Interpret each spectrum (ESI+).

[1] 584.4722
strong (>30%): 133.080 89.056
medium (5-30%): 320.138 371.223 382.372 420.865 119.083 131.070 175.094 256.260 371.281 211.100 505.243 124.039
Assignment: Ion C30H66NO9+, likely [M+NH4]+ of C30H62O9; structure open. Some main peaks are unassigned, so the spectrum may be mixed. Elutes at 496 s.

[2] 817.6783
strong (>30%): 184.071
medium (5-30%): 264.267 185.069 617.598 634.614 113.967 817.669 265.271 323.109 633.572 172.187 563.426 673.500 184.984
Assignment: Tentatively the lipid PC O-38:2 (C46H90NO7P, [M+NH4]+). Elutes at 634 s.
Annotated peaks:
  817.669 = C46H94N2O7P+ (precursor)
  634.614 = C41H80NO3+
  264.267 = C18H34N+
  184.984 = C3H6O7P+

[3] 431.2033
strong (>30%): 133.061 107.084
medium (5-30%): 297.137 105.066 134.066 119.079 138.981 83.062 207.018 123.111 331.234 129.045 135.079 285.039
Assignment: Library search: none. Formula: undetermined. Elutes at 348 s.

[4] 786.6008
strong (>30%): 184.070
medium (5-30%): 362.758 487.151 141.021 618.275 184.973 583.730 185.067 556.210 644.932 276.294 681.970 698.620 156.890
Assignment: Best ion formula, uncertain: C44H85NO8P+. Elutes at 811 s.

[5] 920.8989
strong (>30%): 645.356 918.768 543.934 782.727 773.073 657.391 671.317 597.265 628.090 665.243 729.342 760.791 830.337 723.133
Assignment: Best ion formula, uncertain: C59H118NO5+. Some main peaks are unassigned, so the spectrum may be mixed. Elutes at 274 s.

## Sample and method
Study organism: Homo sapiens
MS platform: maXis
Preparation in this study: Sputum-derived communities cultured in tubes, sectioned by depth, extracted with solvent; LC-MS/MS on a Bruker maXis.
Material: sputum culture section
Treatment: tobramycin
Study: 3D WinCF Tubes
